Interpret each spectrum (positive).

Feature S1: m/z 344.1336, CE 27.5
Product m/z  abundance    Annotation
147.044      100          C9H7O2+
119.049      26           C8H7O+
165.054      19           C9H9O3+
91.055       6            C7H7+
85.029       4            C4H5O2+
Identity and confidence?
[M+NH4]+ of C15H18O8; a weak lead is Coumaroyl Hexoside, O=C(C=Cc1ccc(O)cc1)OC1OC(CO)C(O)C(O)C1O or something close to it. Likely class: Cinnamic acids and derivatives.
Structure candidates for C15H18O8 [M+NH4]+, most likely first: 0.55 Coumaroyl Hexoside, O=C(C=Cc1ccc(O)cc1)OC1OC(CO)C(O)C(O)C1O | 0.05 O=C(C=Cc1ccccc1O)OC1OC(CO)C(O)C(O)C1O | 0.04 O=C(C=Cc1ccc(O)cc1)OCC1OC(O)C(O)C(O)C1O | 0.04 O=C(O)C=Cc1ccc(OC2OC(CO)C(O)C(O)C2O)cc1 | 0.32 none of these

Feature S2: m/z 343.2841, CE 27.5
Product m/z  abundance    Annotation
135.044      100
137.060      68           C8H9O2+
93.070       25           C7H9+
133.065      25           C9H9O+
131.049      25
151.039      23
81.070       19           C6H9+
163.075      18
105.070      17           C8H9+
103.055      16           C8H7+
161.059      15
79.055       14           C6H7+
95.086       14           C7H11+
151.075      14           C9H11O2+
69.071       14           C5H9+
95.049       13           C6H7O+
91.055       13           C7H7+
67.055       11           C5H7+
123.044      10           C7H7O2+
122.036      9
109.101      8            C8H13+
107.086      8            C8H11+
121.102      8            C9H13+
55.055       7            C4H7+
83.086       7            C6H11+
149.060      7
145.065      6
117.070      5            C9H9+
107.049      5            C7H7O+
135.080      5            C9H11O+
325.142      5
121.065      5            C8H9O+
119.085      4            C9H11+
Identity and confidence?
Tentative composition C20H39O4+.

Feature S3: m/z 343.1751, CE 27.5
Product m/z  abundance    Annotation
85.029       100          C4H5O2+
163.112      96           C11H15O+
95.050       51           C6H7O+
69.034       39           C4H5O+
125.060      37           C7H9O2+
97.029       36           C5H5O2+
181.122      32           C11H17O2+
137.060      32           C8H9O2+
145.101      30           C11H13+
107.086      25           C8H11+
93.070       21           C7H9+
83.050       20           C5H7O+
189.091      19
121.101      19           C9H13+
105.070      18           C8H9+
81.034       17           C5H5O+
145.050      17           C6H9O4+
127.039      17           C6H7O3+
81.070       16           C6H9+
79.055       13           C6H7+
61.029       13           C2H5O2+
91.055       13           C7H7+
119.086      13           C9H11+
135.117      12           C10H15+
97.065       11           C6H9O+
57.034       11           C3H5O+
109.065      9            C7H9O+
99.044       9            C5H7O2+
174.067      8
55.019       8            C3H3O+
121.065      8            C8H9O+
147.044      8            C9H7O2+
87.044       7            C4H7O2+
257.070      7
109.029      7            C6H5O2+
71.050       7            C4H7O+
Identity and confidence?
Ion C17H27O7+, likely [M+H]+ of C17H26O7; structure open.
Structure candidates for C17H26O7 [M+H]+, most likely first: 0.13 Jasmolone glucoside, CCC=CCC1=C(C)C(OC2OC(CO)C(O)C(O)C2O)CC1=O | 0.87 none of these

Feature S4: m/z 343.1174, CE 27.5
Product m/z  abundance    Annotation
137.060      100          C8H9O2+
265.086      63           C17H13O3+ (loss of C2H6O3)
325.107      63           C19H17O5+ (loss of H2O)
307.096      56           C19H15O4+ (loss of 2 H2O)
250.062      51           C16H10O3+•
205.065      49           C15H9O+
222.067      43           C15H10O2+•
293.080      41           C18H13O4+ (loss of CH6O2)
237.091      38           C16H13O2+
233.060      36           C16H9O2+
292.072      24           C18H12O4+•
201.054      24           C12H9O3+
194.073      24           C14H10O+•
177.069      19           C14H9+
221.060      17           C15H9O2+
249.054      16           C16H9O3+ (loss of C3H10O3)
278.056      16
91.055       15           C7H7+
297.113      14           C18H17O4+ (loss of CH2O2)
264.077      14           C17H12O3+•
186.031      13           C11H6O3+•
122.036      12           C7H6O2+•
145.065      11           C10H9O+
239.070      11           C15H11O3+
175.076      11           C11H11O2+
267.065      11           C16H11O4+ (loss of C3H8O2)
234.067      10           C16H10O2+•
115.054      10           C9H7+
160.052      10
173.060      10           C11H9O2+
251.070      10           C16H11O3+ (loss of C3H8O3)
103.055      9            C8H7+
119.049      9            C8H7O+
131.049      9            C9H7O+
277.049      8            C17H9O4+ (loss of C2H10O2)
81.071       8            C6H9+
What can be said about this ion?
[M+H]+ of C19H18O6; a weak lead is Decarboxylated 8,5'-diferulic acid, COc1cc(C=Cc2cc(C=CC(=O)O)cc(OC)c2O)ccc1O or something close to it.
Structure candidates for C19H18O6 [M+H]+, most likely first: 0.08 Decarboxylated 8,5'-diferulic acid, COc1cc(C=Cc2cc(C=CC(=O)O)cc(OC)c2O)ccc1O | 0.08 COc1cc(C=Cc2cc(O)c(OC)cc2C=CC(=O)O)ccc1O | 0.84 none of these

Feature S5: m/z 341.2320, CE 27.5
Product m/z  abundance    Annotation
55.055       100          C4H7+
341.232      84           precursor
95.086       74           C7H11+
67.055       64           C5H7+
91.055       60           C7H7+
93.070       60           C7H9+
83.086       57           C6H11+
81.070       55           C6H9+
71.086       50           C5H11+
79.055       46           C6H7+
69.071       45           C5H9+
119.086      41           C9H11+
57.034       40           C3H5O+
137.096      31           C9H13O+
249.185      31           C16H25O2+ (loss of C3H8O3)
135.044      28           C8H7O2+
121.101      27           C9H13+
105.070      26           C8H9+
151.112      24           C10H15O+
109.101      22           C8H13+
111.080      21           C7H11O+
55.019       21           C3H3O+
95.049       19           C6H7O+
81.034       18           C5H5O+
97.065       18           C6H9O+
69.034       17           C4H5O+
99.081       17           C6H11O+
133.101      16           C10H13+
139.111      16           C9H15O+
165.128      16           C11H17O+
323.222      14           C19H31O4+ (loss of H2O)
135.080      13           C9H11O+
155.106      12           C9H15O2+
71.050       10           C4H7O+
83.050       10           C5H7O+
107.086      10           C8H11+
Which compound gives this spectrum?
Ion C19H33O5+, likely [M+H]+ of C19H32O5; structure open.

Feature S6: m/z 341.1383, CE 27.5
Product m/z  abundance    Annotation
137.060      100          C8H9O2+
187.075      46           C12H11O2+
323.128      28           C20H19O4+ (loss of H2O)
291.101      27           C19H15O3+ (loss of CH6O2)
174.067      21           C11H10O2+•
219.080      19           C16H11O+
248.083      19           C17H12O2+•
203.086      18           C16H11+
279.101      18           C18H15O3+ (loss of C2H6O2)
231.080      17           C17H11O+
189.091      16           C12H13O2+
217.086      16           C13H13O3+
263.106      14           C18H15O2+ (loss of C2H6O3)
129.070      13           C10H9+
296.103      12           C18H16O4+•
247.074      12
341.137      12           precursor
122.036      12           C7H6O2+•
270.088      12           C16H14O4+•
311.128      11           C19H19O4+ (loss of CH2O)
172.052      9
157.065      9            C11H9O+
175.075      7            C11H11O2+
276.079      7
227.070      7            C14H11O3+
265.086      7            C17H13O3+ (loss of C3H8O2)
277.085      6            C18H13O3+ (loss of C2H8O2)
255.065      6            C15H11O4+ (loss of C5H10O)
293.081      6            C18H13O4+ (loss of C2H8O)
251.106      6            C17H15O2+ (loss of C3H6O3)
220.087      6
237.091      6            C16H13O2+
91.055       6            C7H7+
144.057      6
161.079      5
191.085      5            C15H11+
What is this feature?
[M+H-H2O]+ of C20H22O6; best candidate, uncertain: pinoresinol, COc1cc(C2OCC3C(c4ccc(O)c(OC)c4)OCC23)ccc1O.
Structure candidates for C20H22O6 [M+H-H2O]+, most likely first: 0.69 pinoresinol, COc1cc(C2OCC3C(c4ccc(O)c(OC)c4)OCC23)ccc1O | 0.08 COc1cc(C2c3cc(O)c(OC)cc3CC3C(O)OCC23)ccc1O | 0.07 COc1cc(C2c3cc(O)c(OC)cc3C(O)C3COCC23)ccc1O | 0.16 none of these

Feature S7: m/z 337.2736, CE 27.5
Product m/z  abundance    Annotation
67.055       100          C5H7+
81.070       92           C6H9+
337.273      84           precursor
95.086       67           C7H11+
55.055       59           C4H7+
69.071       48           C5H9+
79.055       32           C6H7+
57.034       32           C3H5O+
93.070       28           C7H9+
91.055       24           C7H7+
109.101      20           C8H13+
83.086       20           C6H11+
105.070      19           C8H9+
107.086      14           C8H11+
119.086      13           C9H11+
319.166      12
57.071       10           C4H9+
133.101      9            C10H13+
194.118      9
121.101      8            C9H13+
131.086      8            C10H11+
97.065       8            C6H9O+
123.117      8            C9H15+
97.101       7            C7H13+
147.116      7            C11H15+
250.180      7
95.050       4            C6H7O+
Best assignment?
A weak lead: MG 18:2, C21H38O4, [M+H-H2O]+.

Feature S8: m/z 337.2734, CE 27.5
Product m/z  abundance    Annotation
337.273      100          precursor
67.055       88           C5H7+
81.070       81           C6H9+
95.086       56           C7H11+
69.071       43           C5H9+
55.055       42           C4H7+
57.034       29           C3H5O+
93.070       22           C7H9+
79.055       22           C6H7+
83.086       21           C6H11+
109.101      21           C8H13+
91.054       14           C7H7+
119.085      10           C9H11+
107.086      9            C8H11+
105.070      9            C8H9+
133.101      8            C10H13+
123.117      8            C9H15+
121.101      7            C9H13+
97.101       7            C7H13+
135.117      6            C10H15+
57.071       4            C4H9+
Which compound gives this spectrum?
Probably MG 18:2, C21H38O4, as [M+H-H2O]+.

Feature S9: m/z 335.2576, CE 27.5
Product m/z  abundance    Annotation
335.257      100          precursor
67.055       98           C5H7+
81.070       87           C6H9+
93.070       72           C7H9+
95.086       66           C7H11+
79.055       55           C6H7+
107.086      38           C8H11+
57.034       33           C3H5O+
91.055       28           C7H7+
55.055       27           C4H7+
109.101      26           C8H13+
69.071       19           C5H9+
105.070      19           C8H9+
121.101      18           C9H13+
119.085      18           C9H11+
95.049       14           C6H7O+
135.117      14           C10H15+
131.085      13           C10H11+
133.101      13           C10H13+
149.132      11           C11H17+
147.117      9            C11H15+
123.117      5            C9H15+
Which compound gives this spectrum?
A weak lead: MG 18:3, C21H36O4, [M+H-H2O]+.

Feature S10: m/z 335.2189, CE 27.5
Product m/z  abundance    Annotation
335.219      100          precursor
91.055       22           C7H7+
92.058       11
92.094       5
165.127      4            C11H17O+
67.055       4            C5H7+
95.086       4            C7H11+
72.045       3
107.086      3            C8H11+
166.130      3
69.071       3            C5H9+
204.761      2
105.070      2            C8H9+
52.897       2
Identity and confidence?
Tentative composition C18H32NaO4+. This spectrum alone may not be enough to confirm it.

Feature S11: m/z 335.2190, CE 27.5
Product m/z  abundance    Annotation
335.219      100          precursor
67.055       10           C5H7+
81.070       9            C6H9+
95.086       7            C7H11+
79.055       5            C6H7+
93.070       5            C7H9+
107.086      3            C8H11+
57.034       3            C3H5O+
91.055       3            C7H7+
69.070       3            C5H9+
121.101      2            C9H13+
55.055       2            C4H7+
109.102      1            C8H13+
131.086      1            C10H11+
119.086      1            C9H11+
135.117      1            C10H15+
117.070      1            C9H9+
133.101      1            C10H13+
67.958       1
137.841      1
156.070      1
105.071      1            C8H9+
Identity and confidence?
Ion C18H32NaO4+, likely [M+Na]+ of C18H32O4; structure open.

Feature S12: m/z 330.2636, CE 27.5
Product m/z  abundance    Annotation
81.070       100          C6H9+
93.070       89           C7H9+
67.055       85           C5H7+
79.055       59           C6H7+
55.055       51           C4H7+
91.055       47           C7H7+
95.086       47           C7H11+
107.086      38           C8H11+
69.071       36           C5H9+
195.138      36
105.070      33           C8H9+
149.132      29           C11H17+
83.086       28           C6H11+
83.050       28           C5H7O+
139.112      28           C9H15O+
121.101      27           C9H13+
277.216      24           C18H29O2+ (loss of 2 H2O + NH3)
133.101      21           C10H13+
135.117      21           C10H15+
119.086      20           C9H11+
131.085      16           C10H11+
159.116      16           C12H15+
95.049       16           C6H7O+
97.065       14           C6H9O+
117.070      14           C9H9+
109.101      13           C8H13+
71.086       13           C5H11+
295.227      11           C18H31O3+ (loss of H2O + NH3)
57.071       11           C4H9+
55.019       11           C3H3O+
57.034       10           C3H5O+
177.127      10           C12H17O+
111.080      10           C7H11O+
147.117      9            C11H15+
71.050       9            C4H7O+
97.101       8            C7H13+
Identity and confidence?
[M+NH4]+ of C18H32O4; a weak lead is CCCCCC1OC1CC1OC1CCCCCCCC(=O)O or something close to it.
Structure candidates for C18H32O4 [M+NH4]+, most likely first: 0.41 CCCCCC1OC1CC1OC1CCCCCCCC(=O)O | 0.59 none of these

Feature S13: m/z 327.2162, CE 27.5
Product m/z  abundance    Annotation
55.055       100          C4H7+
123.080      91           C8H11O+
81.070       79           C6H9+
97.102       75           C7H13+
95.086       65           C7H11+
291.195      61           C18H27O3+ (loss of 2 H2O)
83.086       56           C6H11+
79.055       54           C6H7+
67.055       53           C5H7+
93.070       53           C7H9+
95.049       48           C6H7O+
125.096      46           C8H13O+
273.184      38           C18H25O2+ (loss of 3 H2O)
69.071       33           C5H9+
107.086      32           C8H11+
91.055       31           C7H7+
105.070      30           C8H9+
189.112      30           C9H17O4+
81.034       28           C5H5O+
309.206      25           C18H29O4+ (loss of H2O)
83.050       24           C5H7O+
119.086      24           C9H11+
55.019       18           C3H3O+
211.133      18           C12H19O3+
193.122      15           C12H17O2+
121.101      14           C9H13+
131.085      13           C10H11+
69.034       12           C4H5O+
163.112      12           C11H15O+
109.102      12           C8H13+
187.133      11           C10H19O3+
117.070      11           C9H9+
111.044      10           C6H7O2+
137.096      10           C9H13O+
145.101      10           C11H13+
133.101      10           C10H13+
Annotation?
Ion C18H31O5+, likely [M+H]+ of C18H30O5; structure open.

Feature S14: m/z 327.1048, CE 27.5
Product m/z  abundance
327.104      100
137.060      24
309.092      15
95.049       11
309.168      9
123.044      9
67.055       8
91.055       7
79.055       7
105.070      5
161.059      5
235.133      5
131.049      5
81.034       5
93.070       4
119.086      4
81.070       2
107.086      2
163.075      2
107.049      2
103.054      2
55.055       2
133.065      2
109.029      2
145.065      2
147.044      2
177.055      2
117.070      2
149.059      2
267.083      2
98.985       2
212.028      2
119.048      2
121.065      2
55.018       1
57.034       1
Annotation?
Small ions: 121.065 C8H9O+, 119.086 C9H11+, 117.070 C9H9+, 109.029 C6H5O2+, 107.086 C8H11+, 107.049 C7H7O+, 105.070 C8H9+, 103.054 C8H7+, 95.049 C6H7O+, 93.070 C7H9+, 91.055 C7H7+, 81.070 C6H9+, 81.034 C5H5O+, 79.055 C6H7+, 67.055 C5H7+, 57.034 C3H5O+, 55.055 C4H7+, 55.018 C3H3O+.

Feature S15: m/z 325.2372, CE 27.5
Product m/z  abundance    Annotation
81.070       100          C6H9+
67.055       95           C5H7+
93.070       79           C7H9+
79.055       61           C6H7+
95.086       54           C7H11+
107.086      47           C8H11+
215.179      37           C16H23+
135.117      37           C10H15+
91.055       37           C7H7+
121.101      34           C9H13+
233.190      33           C16H25O+ (loss of C3H8O3)
109.101      30           C8H13+
131.085      27           C10H11+
55.055       24           C4H7+
133.101      23           C10H13+
105.070      22           C8H9+
159.117      22           C12H15+
69.071       22           C5H9+
119.085      19           C9H11+
149.132      17           C11H17+
145.101      17           C11H13+
123.117      14           C9H15+
117.070      14           C9H9+
173.132      14           C13H17+
57.071       12           C4H9+
325.236      12           precursor
147.117      11           C11H15+
83.086       11           C6H11+
307.226      9
57.034       8            C3H5O+
85.065       8            C5H9O+
95.049       8            C6H7O+
97.065       8            C6H9O+
Annotation?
Probably MG 16:3, C19H32O4, as [M+H]+.

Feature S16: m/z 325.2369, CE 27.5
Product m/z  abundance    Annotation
81.070       100          C6H9+
105.070      91           C8H9+
93.070       89           C7H9+
67.055       88           C5H7+
79.055       88           C6H7+
107.086      57           C8H11+
91.055       49           C7H7+
95.086       48           C7H11+
121.101      45           C9H13+
233.189      43
215.179      39           C16H23+
135.080      38           C9H11O+
145.101      33           C11H13+
131.085      28           C10H11+
135.117      27           C10H15+
119.086      25           C9H11+
109.101      24           C8H13+
55.055       24           C4H7+
133.065      23           C9H9O+
106.073      19
117.070      19           C9H9+
133.101      18           C10H13+
59.050       17           C3H7O+
69.071       17           C5H9+
159.117      17           C12H15+
95.050       16           C6H7O+
173.133      16           C13H17+
147.117      15           C11H15+
134.068      14
57.071       14           C4H9+
136.084      14
123.117      13           C9H15+
149.133      13           C11H17+
280.181      12
97.065       12           C6H9O+
325.237      12           precursor
Which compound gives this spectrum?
Probably MG 16:3, C19H32O4, as [M+H]+.

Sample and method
Source given for the study: Cycas revoluta
Instrument: Q Exactive
Study: Reference metabolome of Cycas revoluta, several tissues, redundant spectra removed
